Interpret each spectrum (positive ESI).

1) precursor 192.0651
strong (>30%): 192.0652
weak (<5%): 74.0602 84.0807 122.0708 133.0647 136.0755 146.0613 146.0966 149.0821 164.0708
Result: Best ion formula, uncertain: C10H10NO3+. tR 0.4 min.

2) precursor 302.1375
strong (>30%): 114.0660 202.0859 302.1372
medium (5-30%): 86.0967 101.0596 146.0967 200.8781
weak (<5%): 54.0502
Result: Low-mass fragments fit 146.0967 C10H12N+, 114.0660 C4H8N3O+, 101.0596 C5H9O2+, 86.0967 C5H12N+. No formula scored well. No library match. tR 1.0 min.

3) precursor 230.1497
strong (>30%): 146.0923 [C5H12N3O2+ (C5H8O lost)] 230.1506 [C10H20N3O3+ (precursor)]
medium (5-30%): 70.0656 [C4H8N+ (C6H12N2O3 lost)] 84.0811 [C5H10N+ (C5H10N2O3 lost)] 87.0440 [C4H7O2+ (C6H13N3O lost)] 102.0913 [C5H12NO+ (C5H8N2O2 lost)] 104.0710 [C4H10NO2+ (C6H10N2O lost)] 129.1025 [C6H13N2O+ (C4H7NO2 lost)] 140.0705 [C7H10NO2+ (C3H10N2O lost)] 184.0428
Result: Best ion formula, uncertain: C10H20N3O3+. This ion alone may not settle the call. Estimated probability 0.88. tR 0.6 min.

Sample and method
Source: Rattus
MS platform: Q Exactive
Preparation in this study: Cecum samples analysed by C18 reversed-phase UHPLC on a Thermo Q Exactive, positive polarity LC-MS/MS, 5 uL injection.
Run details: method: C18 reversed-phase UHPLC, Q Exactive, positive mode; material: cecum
Title: SEED - Rat Cecum
Tags: SEED, CMI, rat, cecum
MassIVE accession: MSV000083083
